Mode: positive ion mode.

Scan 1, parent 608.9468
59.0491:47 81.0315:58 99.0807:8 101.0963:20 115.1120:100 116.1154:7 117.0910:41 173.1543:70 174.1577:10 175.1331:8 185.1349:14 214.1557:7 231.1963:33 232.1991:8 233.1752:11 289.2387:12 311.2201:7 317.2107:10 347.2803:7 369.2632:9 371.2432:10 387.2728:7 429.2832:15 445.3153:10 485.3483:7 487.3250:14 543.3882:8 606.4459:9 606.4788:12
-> By mass alone: 173.1543 C10H21O2+, 115.1120 C7H15O+, 101.0963 C6H13O+, 99.0807 C6H11O+, 59.0491 C3H7O+. No formula scored well. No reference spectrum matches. RT 2333 s.

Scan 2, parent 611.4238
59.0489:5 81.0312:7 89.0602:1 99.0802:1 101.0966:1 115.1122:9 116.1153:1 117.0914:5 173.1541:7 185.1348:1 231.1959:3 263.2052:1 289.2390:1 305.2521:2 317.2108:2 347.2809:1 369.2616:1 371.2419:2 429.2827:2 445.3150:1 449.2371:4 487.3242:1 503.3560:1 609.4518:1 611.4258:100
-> By mass alone: 173.1541 C10H21O2+, 117.0914 C6H13O2+, 115.1122 C7H15O+, 101.0966 C6H13O+, 89.0602 C4H9O2+, 59.0489 C3H7O+. No formula scored well. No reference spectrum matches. RT 2332 s.

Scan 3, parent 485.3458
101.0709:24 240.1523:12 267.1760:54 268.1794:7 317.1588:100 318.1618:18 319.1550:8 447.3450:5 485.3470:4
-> Likely formula C26H54O2S2 ([M+Na]+, ion C26H54NaO2S2+). (p = 0.80). RT 2326 s.
Chance of each structure for C26H54O2S2 [M+Na]+: CCCCCCCCCCCCS(=O)CCS(=O)CCCCCCCCCCCC (in silico): 0.16; not listed: 0.84
Annotated peaks: m/z 485.3470 C26H54NaO2S2+ (precursor); m/z 317.1588 C14H30NaO2S2+; m/z 267.1760 C14H28NaOS+

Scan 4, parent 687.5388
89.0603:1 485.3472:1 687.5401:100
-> Ion formula probably C37H76NaO9+. This ion alone may not settle the call. (p = 0.71). RT 2285 s.
Annotated peaks: m/z 687.5401 C37H76NaO9+ (precursor); m/z 485.3472 C25H50NaO7+

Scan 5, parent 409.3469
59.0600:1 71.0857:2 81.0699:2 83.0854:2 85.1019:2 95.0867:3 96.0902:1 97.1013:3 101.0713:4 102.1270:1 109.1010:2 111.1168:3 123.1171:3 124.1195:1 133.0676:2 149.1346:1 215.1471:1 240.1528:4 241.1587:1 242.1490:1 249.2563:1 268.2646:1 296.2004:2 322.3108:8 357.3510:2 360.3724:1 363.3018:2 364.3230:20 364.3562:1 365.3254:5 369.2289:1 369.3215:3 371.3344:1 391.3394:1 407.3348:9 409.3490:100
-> Ion formula probably C24H50NaOS+. This ion alone may not settle the call. RT 2378 s.

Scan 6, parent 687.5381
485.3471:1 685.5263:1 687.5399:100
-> The ion is C37H76NaO9+. This ion alone may not settle the call. RT 2286 s.

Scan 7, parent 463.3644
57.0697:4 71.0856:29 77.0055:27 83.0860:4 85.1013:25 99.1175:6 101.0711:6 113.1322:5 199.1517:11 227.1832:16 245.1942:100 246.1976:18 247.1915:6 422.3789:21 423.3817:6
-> By mass alone: 101.0711 C4H9N2O+, 99.1175 C7H15+, 85.1013 C6H13+, 71.0856 C5H11+. No formula scored well. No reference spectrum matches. RT 2337 s.

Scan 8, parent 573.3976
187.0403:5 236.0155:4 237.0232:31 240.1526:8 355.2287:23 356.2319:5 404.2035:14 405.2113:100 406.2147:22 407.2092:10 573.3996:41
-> Ion formula probably C30H62NaO4S2+. (p = 0.63). RT 2387 s.
Annotated peaks: m/z 573.3996 C30H62NaO4S2+ (precursor); m/z 405.2113 C18H38NaO4S2+; m/z 355.2287 C18H36NaO3S+

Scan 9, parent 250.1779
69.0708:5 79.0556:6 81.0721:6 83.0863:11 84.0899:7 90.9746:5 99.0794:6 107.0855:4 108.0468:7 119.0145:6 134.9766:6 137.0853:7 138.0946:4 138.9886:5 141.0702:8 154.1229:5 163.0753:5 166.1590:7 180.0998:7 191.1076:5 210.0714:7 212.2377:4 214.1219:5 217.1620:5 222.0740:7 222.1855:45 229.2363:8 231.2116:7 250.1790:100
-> The ion is C13H25NNaO2+. This ion alone may not settle the call. RT 2355 s.

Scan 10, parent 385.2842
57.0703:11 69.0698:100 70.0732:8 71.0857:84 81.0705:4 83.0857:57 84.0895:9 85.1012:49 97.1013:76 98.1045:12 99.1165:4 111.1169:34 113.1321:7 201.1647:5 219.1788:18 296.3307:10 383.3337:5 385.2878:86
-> By mass alone: 113.1321 C8H17+, 111.1169 C8H15+, 97.1013 C7H13+, 85.1012 C6H13+, 83.0857 C6H11+, 71.0857 C5H11+, 69.0698 C5H9+, 57.0703 C4H9+. No formula scored well. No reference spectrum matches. RT 2394 s.

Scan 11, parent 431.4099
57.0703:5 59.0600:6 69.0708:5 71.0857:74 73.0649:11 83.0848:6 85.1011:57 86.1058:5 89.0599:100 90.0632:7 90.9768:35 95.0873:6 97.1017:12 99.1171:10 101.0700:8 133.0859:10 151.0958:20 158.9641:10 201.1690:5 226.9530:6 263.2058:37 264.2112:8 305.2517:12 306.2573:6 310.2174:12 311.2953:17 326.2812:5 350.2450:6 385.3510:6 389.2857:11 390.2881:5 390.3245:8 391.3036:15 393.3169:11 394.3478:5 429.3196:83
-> Ion formula probably C26H55O4+. (p = 0.57). RT 2305 s.
Annotated peaks: m/z 99.1171 C7H15+; m/z 97.1017 C7H13+; m/z 85.1011 C6H13+; m/z 83.0848 C6H11+; m/z 73.0649 C4H9O+; m/z 71.0857 C5H11+; m/z 69.0708 C5H9+; m/z 57.0703 C4H9+

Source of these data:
Acquired on: maXis
Study design: Paired omics dataset of Pseudomonas, Streptomyces and Nocardia strains grown in different media, with medium controls and blanks. Metabolites were profiled by LC-MS for molecular networking.
Preparation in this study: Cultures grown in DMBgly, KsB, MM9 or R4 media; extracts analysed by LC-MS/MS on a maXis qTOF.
Sample metadata: medium: DMBgly; run type: medium control
Study: Dataset Creation from GNPS Molcular Networking - Pseudomonas, streptomycetes, and Nocardia spp.
